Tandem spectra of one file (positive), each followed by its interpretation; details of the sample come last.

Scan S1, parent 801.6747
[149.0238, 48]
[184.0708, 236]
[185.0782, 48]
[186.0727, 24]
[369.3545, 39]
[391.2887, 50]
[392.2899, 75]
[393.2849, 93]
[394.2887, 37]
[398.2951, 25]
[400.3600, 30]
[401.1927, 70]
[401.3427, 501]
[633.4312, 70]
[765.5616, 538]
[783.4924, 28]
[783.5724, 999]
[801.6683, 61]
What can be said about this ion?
Tentative composition C54H89O4+. Another ion of the same compound would help confirm this. RT 230 s.

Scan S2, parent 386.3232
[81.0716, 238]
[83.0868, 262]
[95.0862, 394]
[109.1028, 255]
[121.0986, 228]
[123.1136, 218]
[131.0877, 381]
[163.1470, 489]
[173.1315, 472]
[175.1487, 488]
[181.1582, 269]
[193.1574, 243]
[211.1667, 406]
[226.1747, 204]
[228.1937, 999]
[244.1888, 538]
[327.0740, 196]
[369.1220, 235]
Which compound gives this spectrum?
Tentative composition C22H44NO4+. This scan alone may not settle the call. RT 198 s.

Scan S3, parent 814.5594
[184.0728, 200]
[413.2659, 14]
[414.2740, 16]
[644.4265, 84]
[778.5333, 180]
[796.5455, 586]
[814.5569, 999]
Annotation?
Tentative composition C44H81NO10P+. Likely class: Glycerophospholipids. RT 227 s.
Annotated peaks: m/z 814.5569 precursor; m/z 796.5455 C44H79NO9P+ (H2O lost); m/z 778.5333 C44H77NO8P+ (2 H2O lost); m/z 644.4265 C34H63NO8P+ (C10H18O2 lost); m/z 184.0728 C5H15NO4P+

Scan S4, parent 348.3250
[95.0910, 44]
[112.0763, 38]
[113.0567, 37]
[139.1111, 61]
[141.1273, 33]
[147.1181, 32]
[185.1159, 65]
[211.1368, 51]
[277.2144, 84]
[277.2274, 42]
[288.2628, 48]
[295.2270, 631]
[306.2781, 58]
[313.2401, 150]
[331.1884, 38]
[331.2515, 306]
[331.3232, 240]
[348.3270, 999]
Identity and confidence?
Tentative composition C23H42NO+. This spectrum alone may not be enough to confirm it. RT 236 s.

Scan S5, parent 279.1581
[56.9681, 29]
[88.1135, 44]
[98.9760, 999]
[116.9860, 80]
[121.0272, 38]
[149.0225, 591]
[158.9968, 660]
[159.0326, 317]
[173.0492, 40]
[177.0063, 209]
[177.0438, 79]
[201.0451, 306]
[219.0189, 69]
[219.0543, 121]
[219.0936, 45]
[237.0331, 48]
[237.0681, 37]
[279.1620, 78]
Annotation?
Likely calcium adduct ion: CaC10H27N2O4+. RT 226 s.

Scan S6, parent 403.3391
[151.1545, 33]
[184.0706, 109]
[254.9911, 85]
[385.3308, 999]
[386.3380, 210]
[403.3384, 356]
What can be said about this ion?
[M+H]+ of C23H46O5; a weak lead is [3-hydroxy-2,2-bis(hydroxymethyl)propyl] octadecanoate, CCCCCCCCCCCCCCCCCC(=O)OCC(CO)(CO)CO or something close to it. RT 211 s.
Annotated peaks: m/z 403.3384 precursor; m/z 385.3308 C23H45O4+ (H2O lost)
Possible structures for C23H46O5 [M+H]+ (probability): [3-hydroxy-2,2-bis(hydroxymethyl)propyl] octadecanoate, CCCCCCCCCCCCCCCCCC(=O)OCC(CO)(CO)CO (22%); CC(CCC(C(=O)OCC(CO)(CO)CO)C(C)CC(C)(C)C)CC(C)(C)C (6%); something else (72%)

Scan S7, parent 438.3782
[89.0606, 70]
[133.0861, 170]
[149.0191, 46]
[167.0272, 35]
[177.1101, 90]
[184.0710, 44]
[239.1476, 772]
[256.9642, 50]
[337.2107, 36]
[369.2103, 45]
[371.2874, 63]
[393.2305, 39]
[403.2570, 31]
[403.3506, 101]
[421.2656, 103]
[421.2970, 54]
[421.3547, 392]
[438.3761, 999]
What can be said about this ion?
Likely formula C23H48O6 ([M+NH4]+, ion C23H52NO6+). Likely class: Organooxygen compounds. This scan alone may not settle the call. RT 201 s.
Annotated peaks: m/z 438.3761 precursor; m/z 421.3547 C23H49O6+ (NH3 lost); m/z 239.1476 C10H23O6+ (C13H29N lost)
Possible structures for C23H48O6 [M+NH4]+ (probability): 2-[2-[2-[2-(2-tridecoxyethoxy)ethoxy]ethoxy]ethoxy]ethanol, CCCCCCCCCCCCCOCCOCCOCCOCCOCCO (34%); something else (66%)

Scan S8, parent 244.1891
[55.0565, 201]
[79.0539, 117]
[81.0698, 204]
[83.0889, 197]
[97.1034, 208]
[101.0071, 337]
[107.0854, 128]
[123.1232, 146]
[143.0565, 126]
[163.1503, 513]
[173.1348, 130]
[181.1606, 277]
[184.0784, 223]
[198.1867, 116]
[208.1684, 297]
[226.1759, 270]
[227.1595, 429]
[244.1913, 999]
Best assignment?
Composition C13H26NO3+; not identified further. This scan alone may not settle the call. RT 200 s.

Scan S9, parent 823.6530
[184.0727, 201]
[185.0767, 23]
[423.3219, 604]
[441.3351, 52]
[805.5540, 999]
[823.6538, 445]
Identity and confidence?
Tentative composition C54H88NaO4+. RT 230 s.

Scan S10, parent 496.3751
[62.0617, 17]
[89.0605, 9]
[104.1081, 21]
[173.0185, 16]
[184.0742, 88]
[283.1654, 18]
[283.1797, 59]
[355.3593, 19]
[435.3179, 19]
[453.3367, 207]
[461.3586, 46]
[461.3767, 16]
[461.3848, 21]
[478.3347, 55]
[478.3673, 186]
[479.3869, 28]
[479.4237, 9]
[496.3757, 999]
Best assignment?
Tentative composition C25H55NO6P+. This scan alone may not settle the call. RT 235 s.
Annotated peaks: m/z 496.3757 precursor; m/z 478.3673 C25H53NO5P+ (H2O lost); m/z 453.3367 C23H50O6P+ (C2H5N lost); m/z 283.1654 C12H28O5P+; m/z 184.0742 C5H15NO4P+

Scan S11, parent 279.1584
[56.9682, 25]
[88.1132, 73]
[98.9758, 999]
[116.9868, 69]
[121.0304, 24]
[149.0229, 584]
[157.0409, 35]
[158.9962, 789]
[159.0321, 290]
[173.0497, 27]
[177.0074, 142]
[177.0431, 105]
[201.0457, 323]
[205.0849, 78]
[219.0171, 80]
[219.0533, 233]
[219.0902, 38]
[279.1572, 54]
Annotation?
Likely calcium adduct ion: CaC10H27N2O4+. RT 206 s.

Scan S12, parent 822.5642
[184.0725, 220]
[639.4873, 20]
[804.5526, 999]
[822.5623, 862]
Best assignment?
Likely the lipid PC 38:6;O (C46H80NO9P, [M+H]+). RT 235 s.
Annotated peaks: m/z 822.5623 precursor; m/z 804.5526 C46H79NO8P+ (H2O lost); m/z 184.0725 C5H15NO4P+

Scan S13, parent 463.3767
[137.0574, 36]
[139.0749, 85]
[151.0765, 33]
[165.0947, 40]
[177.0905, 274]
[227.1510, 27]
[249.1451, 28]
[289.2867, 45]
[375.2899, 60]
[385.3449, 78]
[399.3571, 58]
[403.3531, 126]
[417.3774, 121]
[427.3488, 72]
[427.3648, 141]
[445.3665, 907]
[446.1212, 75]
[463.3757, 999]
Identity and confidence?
Tentative composition C29H51O4+. This scan alone may not settle the call. RT 211 s.
Annotated peaks: m/z 463.3757 precursor; m/z 445.3665 C29H49O3+ (H2O lost); m/z 385.3449 C27H45O+ (C2H6O3 lost); m/z 375.2899 C24H39O3+ (C5H12O lost); m/z 177.0905 C11H13O2+; m/z 139.0749 C8H11O2+

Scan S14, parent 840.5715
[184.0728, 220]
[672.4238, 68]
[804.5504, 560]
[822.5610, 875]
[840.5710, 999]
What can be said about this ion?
Tentative composition C46H83NO10P+. Another ion of the same compound would help confirm this. RT 215 s.
Annotated peaks: m/z 840.5710 precursor; m/z 822.5610 C46H81NO9P+ (H2O lost); m/z 804.5504 C46H79NO8P+ (2 H2O lost); m/z 672.4238 C35H63NO9P+ (C11H20O lost); m/z 184.0728 C5H15NO4P+

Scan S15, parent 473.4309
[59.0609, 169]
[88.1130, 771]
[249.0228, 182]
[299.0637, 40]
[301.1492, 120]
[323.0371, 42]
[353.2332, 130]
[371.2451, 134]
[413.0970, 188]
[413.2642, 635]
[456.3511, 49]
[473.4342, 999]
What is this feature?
Low-mass fragments fit 88.1130 C5H14N+, 59.0609 C2H7N2+. RT 203 s.

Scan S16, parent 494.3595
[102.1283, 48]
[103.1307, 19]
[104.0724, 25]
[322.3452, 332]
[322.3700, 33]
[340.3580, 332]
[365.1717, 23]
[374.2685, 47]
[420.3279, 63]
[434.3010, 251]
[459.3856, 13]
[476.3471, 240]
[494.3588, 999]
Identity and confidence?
Likely the lipid LPE O-20:1 (C25H52NO6P, [M+H]+). RT 235 s.
Annotated peaks: m/z 494.3588 precursor; m/z 476.3471 C25H51NO5P+ (H2O lost); m/z 434.3010 C22H45NO5P+ (C3H8O lost); m/z 340.3580 C22H46NO+ (C3H7O5P lost); m/z 322.3452 C22H44N+ (C3H9O6P lost); m/z 102.1283 C6H16N+

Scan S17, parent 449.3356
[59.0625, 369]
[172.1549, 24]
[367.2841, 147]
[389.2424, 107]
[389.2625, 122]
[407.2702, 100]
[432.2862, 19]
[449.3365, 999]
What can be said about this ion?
Composition C26H45N2O4+; not identified further. Another ion of the same compound would help confirm this. RT 199 s.

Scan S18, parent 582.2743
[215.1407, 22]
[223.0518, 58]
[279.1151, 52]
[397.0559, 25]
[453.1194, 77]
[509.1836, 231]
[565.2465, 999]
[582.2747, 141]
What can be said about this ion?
Tentative composition C29H46NO7P2+. RT 209 s.
Annotated peaks: m/z 582.2747 precursor; m/z 565.2465 C29H43O7P2+ (NH3 lost); m/z 509.1836 C25H35O7P2+ (C4H11N lost); m/z 223.0518 C11H12O3P+

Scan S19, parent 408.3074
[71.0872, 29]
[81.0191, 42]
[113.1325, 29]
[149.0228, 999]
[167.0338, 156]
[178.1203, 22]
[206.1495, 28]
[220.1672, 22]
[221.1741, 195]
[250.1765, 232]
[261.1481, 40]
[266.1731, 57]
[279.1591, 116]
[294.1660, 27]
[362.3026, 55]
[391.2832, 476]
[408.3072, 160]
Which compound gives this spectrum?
Likely formula C24H38O4 ([M+NH4]+, ion C24H42NO4+). Likely class: Benzene and substituted derivatives. RT 201 s.
Annotated peaks: m/z 408.3072 precursor; m/z 391.2832 C24H39O4+ (NH3 lost); m/z 279.1591 C16H23O4+ (C8H19N lost); m/z 221.1741 C11H25O4+ (C13H17N lost); m/z 167.0338 C8H7O4+; m/z 149.0228 C8H5O3+; m/z 81.0191 CH5O4+
Possible structures for C24H38O4 [M+NH4]+ (probability): Bis(2-ethylhexyl) terephthalate, CCCCC(CC)COC(=O)c1ccc(C(=O)OCC(CC)CCCC)cc1 (30%); bis(2-ethylhexyl) benzene-1,3-dicarboxylate, CCCCC(CC)COC(=O)c1cccc(C(=O)OCC(CC)CCCC)c1 (9%); dioctyl benzene-1,4-dicarboxylate, CCCCCCCCOC(=O)c1ccc(C(=O)OCCCCCCCC)cc1 (6%); bis(6-methylheptyl) benzene-1,3-dicarboxylate, CC(C)CCCCCOC(=O)c1cccc(C(=O)OCCCCCC(C)C)c1 (4%); dioctyl benzene-1,3-dicarboxylate, CCCCCCCCOC(=O)c1cccc(C(=O)OCCCCCCCC)c1 (4%); something else (47%)

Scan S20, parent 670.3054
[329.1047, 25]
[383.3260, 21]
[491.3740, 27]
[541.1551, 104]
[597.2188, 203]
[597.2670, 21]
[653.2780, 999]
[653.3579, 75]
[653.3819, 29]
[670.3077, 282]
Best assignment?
Losses from the precursor: NH3 to 653.2780. RT 226 s.

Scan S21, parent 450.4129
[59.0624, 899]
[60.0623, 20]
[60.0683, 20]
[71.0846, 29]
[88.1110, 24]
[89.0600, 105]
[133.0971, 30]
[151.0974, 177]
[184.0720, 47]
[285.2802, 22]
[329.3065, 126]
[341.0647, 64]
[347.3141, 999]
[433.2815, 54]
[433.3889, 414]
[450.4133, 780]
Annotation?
Tentative composition C25H56NO5+. RT 229 s.
Annotated peaks: m/z 450.4133 precursor; m/z 433.3889 C25H53O5+ (NH3 lost); m/z 347.3141 C20H43O4+ (C5H13NO lost); m/z 151.0974 C6H15O4+

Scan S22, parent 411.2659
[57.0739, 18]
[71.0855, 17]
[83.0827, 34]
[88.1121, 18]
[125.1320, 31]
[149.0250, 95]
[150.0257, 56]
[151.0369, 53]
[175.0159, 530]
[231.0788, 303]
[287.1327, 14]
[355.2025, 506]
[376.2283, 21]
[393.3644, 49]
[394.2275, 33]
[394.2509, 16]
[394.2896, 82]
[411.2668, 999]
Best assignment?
Tentative composition C23H40O4P+. RT 244 s.
Annotated peaks: m/z 411.2668 precursor; m/z 355.2025 C19H32O4P+ (C4H8 lost); m/z 231.0788 C10H16O4P+ (C13H24 lost); m/z 175.0159 C6H8O4P+; m/z 125.1320 C9H17+
Possible structures for C23H39O4P [M+H]+ (probability): CCCCOP(=O)(OCCCC)Oc1ccc(C2CCC(CCC)CC2)cc1 (in silico) (15%); something else (85%)

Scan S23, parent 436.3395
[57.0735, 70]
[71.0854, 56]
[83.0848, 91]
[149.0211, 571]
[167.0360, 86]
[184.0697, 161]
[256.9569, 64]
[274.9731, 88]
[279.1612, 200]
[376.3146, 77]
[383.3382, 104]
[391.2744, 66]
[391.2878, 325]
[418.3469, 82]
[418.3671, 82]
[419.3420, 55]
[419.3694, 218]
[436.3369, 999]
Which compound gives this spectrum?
Low-mass fragments fit 83.0848 C6H11+, 71.0854 C5H11+. RT 209 s.

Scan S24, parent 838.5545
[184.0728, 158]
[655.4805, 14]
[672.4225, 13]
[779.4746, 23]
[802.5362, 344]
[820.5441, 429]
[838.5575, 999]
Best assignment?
A weak lead: PC 38:6;O2, C46H80NO10P, [M+H]+. RT 202 s.
Annotated peaks: m/z 838.5575 precursor; m/z 820.5441 C46H79NO9P+ (H2O lost); m/z 802.5362 C46H77NO8P+ (2 H2O lost); m/z 184.0728 C5H15NO4P+

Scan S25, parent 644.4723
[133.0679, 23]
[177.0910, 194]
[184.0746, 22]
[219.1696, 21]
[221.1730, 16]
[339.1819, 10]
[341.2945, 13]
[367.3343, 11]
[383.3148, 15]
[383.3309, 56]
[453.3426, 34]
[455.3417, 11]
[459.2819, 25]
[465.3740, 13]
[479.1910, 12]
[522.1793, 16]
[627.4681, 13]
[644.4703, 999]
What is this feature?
Tentative composition C35H66NO9+. RT 204 s.
Annotated peaks: m/z 644.4703 precursor; m/z 465.3740 C32H49O2+ (C3H17NO7 lost); m/z 459.2819 C23H41NO8+•; m/z 453.3426 C23H49O8+ (C12H17NO lost); m/z 383.3148 C23H43O4+; m/z 339.1819 C18H27O6+; m/z 184.0746 C12H10NO+; m/z 177.0910 C11H13O2+

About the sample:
Organism: Rattus norvegicus
Run details: feeding state: Fed; material: plasma; method: reversed phase LC-QTOF; time: 52 weeks of diet; treatment: ad libitum feeding; genotype: high capacity runner
Data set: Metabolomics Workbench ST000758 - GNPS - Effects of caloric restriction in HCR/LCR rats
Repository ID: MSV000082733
